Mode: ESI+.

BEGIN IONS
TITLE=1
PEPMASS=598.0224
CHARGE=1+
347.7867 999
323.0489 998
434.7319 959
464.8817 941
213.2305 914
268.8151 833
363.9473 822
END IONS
Likely inorganic or metal-containing ion. Elutes at 674 s. Collision energy 35.

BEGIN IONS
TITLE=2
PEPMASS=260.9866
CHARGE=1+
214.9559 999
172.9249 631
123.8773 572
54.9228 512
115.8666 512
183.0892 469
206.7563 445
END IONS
Likely inorganic or metal-containing ion. Elutes at 677 s. Collision energy 35.

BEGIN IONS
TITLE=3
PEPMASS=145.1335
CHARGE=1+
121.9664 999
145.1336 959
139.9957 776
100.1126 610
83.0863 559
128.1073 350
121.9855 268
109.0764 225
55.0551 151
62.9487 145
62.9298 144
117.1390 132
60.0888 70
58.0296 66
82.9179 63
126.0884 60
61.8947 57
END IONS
Ion C7H17N2O+, likely [M+H]+ of C7H16N2O; structure open. The spectrum may be mixed. Elutes at 678 s. Collision energy 35.

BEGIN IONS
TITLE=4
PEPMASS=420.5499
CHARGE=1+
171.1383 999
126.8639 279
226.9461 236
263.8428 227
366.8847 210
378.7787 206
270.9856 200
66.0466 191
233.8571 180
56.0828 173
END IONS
Likely inorganic or metal-containing ion. Elutes at 679 s. Collision energy 35.

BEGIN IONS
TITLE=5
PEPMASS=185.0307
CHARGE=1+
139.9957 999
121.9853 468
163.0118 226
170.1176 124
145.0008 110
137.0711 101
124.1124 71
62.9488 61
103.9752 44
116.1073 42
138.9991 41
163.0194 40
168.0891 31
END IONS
Unknown. The spectrum may be mixed. Elutes at 684 s. Collision energy 35.

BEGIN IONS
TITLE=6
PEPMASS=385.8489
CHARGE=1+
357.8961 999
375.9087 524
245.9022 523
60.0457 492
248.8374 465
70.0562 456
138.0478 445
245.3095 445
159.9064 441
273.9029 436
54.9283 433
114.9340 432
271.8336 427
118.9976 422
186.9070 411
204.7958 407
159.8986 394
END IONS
Likely inorganic or metal-containing ion. Elutes at 686 s. Collision energy 35.

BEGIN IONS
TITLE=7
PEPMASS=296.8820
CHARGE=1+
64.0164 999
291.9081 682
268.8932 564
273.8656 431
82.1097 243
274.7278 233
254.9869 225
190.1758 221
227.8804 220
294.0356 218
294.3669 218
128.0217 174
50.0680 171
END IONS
Likely inorganic or metal-containing ion. Elutes at 687 s. Collision energy 35.

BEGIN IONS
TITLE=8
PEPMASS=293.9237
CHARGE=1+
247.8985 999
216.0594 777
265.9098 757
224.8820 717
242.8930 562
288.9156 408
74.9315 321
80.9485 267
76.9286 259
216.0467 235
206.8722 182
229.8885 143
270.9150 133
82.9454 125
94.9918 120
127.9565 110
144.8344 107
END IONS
Likely inorganic or metal-containing ion. The spectrum may be mixed. Elutes at 690 s. Collision energy 35.

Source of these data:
Mass spectrometer: Q Exactive
Preparation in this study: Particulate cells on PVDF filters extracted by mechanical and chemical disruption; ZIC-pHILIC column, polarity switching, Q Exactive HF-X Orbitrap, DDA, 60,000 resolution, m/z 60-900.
Method: HILIC positive mode DDA
Material: marine particulate matter on filter
Dose: 90 nM
Treatment: 13C7,15N-labelled homarine
Time: 6 hours
Latitude and longitude as deposited: 48.15 N, 123.01 W
Setting: Puget Sound seawater, 8 m depth, summer
Title: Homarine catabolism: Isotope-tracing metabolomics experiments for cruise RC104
